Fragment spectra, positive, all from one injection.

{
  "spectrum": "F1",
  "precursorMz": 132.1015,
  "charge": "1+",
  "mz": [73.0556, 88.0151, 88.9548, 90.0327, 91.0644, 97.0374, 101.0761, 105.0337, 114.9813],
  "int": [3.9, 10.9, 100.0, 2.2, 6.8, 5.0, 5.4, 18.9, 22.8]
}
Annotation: Tentative composition C6H14NO2+. Much of the strong signal is not assigned to this ion. RT 300 s.

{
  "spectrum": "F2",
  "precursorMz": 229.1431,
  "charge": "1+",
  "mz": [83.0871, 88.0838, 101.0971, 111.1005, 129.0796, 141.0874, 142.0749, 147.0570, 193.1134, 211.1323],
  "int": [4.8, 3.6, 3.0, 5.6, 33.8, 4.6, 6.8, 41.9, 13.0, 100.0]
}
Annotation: Fragments: 211.1323 C12H19O3+, 83.0871 C6H11+. Ion C12H21O4+, likely [M+H]+ of C12H20O4; structure open. Estimated probability 0.71. RT 301 s.

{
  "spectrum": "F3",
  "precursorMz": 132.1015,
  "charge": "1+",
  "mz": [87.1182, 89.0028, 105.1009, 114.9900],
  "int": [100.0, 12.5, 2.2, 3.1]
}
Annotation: Tentative composition C6H14NO2+. Much of the strong signal is not assigned to this ion. RT 301 s.

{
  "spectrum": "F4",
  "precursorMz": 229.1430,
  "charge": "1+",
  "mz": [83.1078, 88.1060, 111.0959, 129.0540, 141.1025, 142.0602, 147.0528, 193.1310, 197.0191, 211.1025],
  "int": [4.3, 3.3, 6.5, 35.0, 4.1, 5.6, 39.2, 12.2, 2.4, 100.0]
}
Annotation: Tentative composition C12H21O4+. This scan alone may not settle the call. Much of the strong signal is not assigned to this ion. RT 302 s.

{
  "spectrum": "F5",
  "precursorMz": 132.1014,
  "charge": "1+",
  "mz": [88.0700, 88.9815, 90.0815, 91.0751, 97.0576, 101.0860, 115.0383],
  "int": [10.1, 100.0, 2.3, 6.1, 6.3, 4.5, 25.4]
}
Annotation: Tentative composition C6H14NO2+. Much of the strong signal is not assigned to this ion. RT 302 s.

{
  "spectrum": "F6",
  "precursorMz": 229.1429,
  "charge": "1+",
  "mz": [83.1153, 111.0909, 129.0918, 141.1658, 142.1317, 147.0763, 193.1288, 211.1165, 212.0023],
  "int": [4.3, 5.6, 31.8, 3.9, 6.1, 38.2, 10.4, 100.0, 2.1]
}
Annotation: Tentative composition C12H21O4+. This scan alone may not settle the call. Much of the strong signal is not assigned to this ion. RT 303 s.

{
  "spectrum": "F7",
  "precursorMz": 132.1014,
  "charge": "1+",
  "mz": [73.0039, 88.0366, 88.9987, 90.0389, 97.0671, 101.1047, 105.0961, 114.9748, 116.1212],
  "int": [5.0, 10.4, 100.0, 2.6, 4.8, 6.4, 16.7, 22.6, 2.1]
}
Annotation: Tentative composition C6H14NO2+. Much of the strong signal is not assigned to this ion. RT 303 s.

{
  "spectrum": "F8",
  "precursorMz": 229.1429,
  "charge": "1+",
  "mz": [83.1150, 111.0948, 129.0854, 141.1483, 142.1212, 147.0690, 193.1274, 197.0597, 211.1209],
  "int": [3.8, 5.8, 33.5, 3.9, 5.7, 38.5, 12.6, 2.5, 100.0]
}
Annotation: Ion formula C12H21O4+; adduct and structure open. This scan alone may not settle the call. Much of the strong signal is not assigned to this ion. RT 304 s.

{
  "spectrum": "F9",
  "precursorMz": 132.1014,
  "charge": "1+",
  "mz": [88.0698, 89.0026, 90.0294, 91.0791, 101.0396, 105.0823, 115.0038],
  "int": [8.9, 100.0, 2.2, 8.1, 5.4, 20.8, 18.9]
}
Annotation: Tentative composition C6H14NO2+. Much of the strong signal is not assigned to this ion. RT 304 s.

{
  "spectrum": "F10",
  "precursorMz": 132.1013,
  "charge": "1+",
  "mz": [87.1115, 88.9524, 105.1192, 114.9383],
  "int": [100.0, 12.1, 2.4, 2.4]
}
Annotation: Tentative composition C6H14NO2+. This scan alone may not settle the call. Much of the strong signal is not assigned to this ion. RT 305 s.

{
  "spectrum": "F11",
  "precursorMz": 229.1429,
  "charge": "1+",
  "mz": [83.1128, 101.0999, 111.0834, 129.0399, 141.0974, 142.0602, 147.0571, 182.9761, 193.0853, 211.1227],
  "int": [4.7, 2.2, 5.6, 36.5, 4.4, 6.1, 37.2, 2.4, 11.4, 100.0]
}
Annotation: Ion formula C12H21O4+; adduct and structure open. This scan alone may not settle the call. Much of the strong signal is not assigned to this ion. RT 306 s.

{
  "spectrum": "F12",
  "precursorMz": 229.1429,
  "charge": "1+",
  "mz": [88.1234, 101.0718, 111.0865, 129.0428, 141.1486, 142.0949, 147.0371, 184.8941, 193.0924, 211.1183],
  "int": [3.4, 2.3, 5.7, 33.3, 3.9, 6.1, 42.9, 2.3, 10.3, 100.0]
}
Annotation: Tentative composition C12H21O4+. This scan alone may not settle the call. Much of the strong signal is not assigned to this ion. RT 307 s.

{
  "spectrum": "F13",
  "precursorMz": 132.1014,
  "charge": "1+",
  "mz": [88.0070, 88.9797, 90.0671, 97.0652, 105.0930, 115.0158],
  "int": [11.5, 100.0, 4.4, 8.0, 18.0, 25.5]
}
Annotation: Tentative composition C6H14NO2+. This scan alone may not settle the call. Much of the strong signal is not assigned to this ion. RT 307 s.

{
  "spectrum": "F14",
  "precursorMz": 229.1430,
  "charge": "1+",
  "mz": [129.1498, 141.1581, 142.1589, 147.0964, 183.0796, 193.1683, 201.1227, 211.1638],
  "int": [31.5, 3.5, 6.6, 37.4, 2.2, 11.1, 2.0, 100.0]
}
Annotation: Ion formula C12H21O4+; adduct and structure open. This scan alone may not settle the call. Much of the strong signal is not assigned to this ion. RT 308 s.

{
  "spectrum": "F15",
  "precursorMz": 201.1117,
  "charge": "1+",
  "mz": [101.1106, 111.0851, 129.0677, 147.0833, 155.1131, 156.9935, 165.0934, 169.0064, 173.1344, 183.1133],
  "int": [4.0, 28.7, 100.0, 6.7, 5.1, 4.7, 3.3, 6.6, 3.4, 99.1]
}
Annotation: Tentative composition C10H17O4+. This scan alone may not settle the call. Much of the strong signal is not assigned to this ion. RT 308 s.

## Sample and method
Species: Homo sapiens
Mass spectrometer: LTQ Orbitrap Velos (Thermo Scientific)
Material: maternal plasma
Data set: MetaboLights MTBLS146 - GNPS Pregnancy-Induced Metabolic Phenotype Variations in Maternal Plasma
